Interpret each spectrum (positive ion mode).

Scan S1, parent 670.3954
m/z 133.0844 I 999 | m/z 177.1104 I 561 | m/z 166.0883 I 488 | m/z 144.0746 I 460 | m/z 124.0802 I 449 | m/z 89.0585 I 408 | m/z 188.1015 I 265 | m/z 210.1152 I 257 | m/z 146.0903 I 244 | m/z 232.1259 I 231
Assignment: Small ions: 144.0746 C5H10N3O2+, 89.0585 C4H9O2+. No formula scored well. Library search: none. tR 297 s.

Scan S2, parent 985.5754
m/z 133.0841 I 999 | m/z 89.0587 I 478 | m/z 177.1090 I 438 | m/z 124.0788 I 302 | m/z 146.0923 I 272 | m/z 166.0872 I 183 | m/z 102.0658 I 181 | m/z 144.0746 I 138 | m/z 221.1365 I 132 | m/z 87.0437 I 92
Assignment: Small ions: 144.0746 C5H10N3O2+, 89.0587 C4H9O2+. No formula scored well. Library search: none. tR 293 s.

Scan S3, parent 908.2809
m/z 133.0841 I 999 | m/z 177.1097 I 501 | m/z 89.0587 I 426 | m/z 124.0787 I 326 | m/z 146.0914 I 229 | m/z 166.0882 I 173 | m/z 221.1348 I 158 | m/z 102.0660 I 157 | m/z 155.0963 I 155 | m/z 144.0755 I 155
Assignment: Small ions: 89.0587 C4H9O2+. No formula scored well. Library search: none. tR 289 s.

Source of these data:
Organism: Homo sapiens
MS platform: impact
Study design: Metabolomics of intestinal biopsies from people with inflammatory bowel disease (IBD), sampled at several time points. Runs include blanks, solvent tests, standard mixes and a pooled QC alongside the biopsy samples.
Clinical group: inflammatory bowel disease
Material: intestinal biopsy
Repository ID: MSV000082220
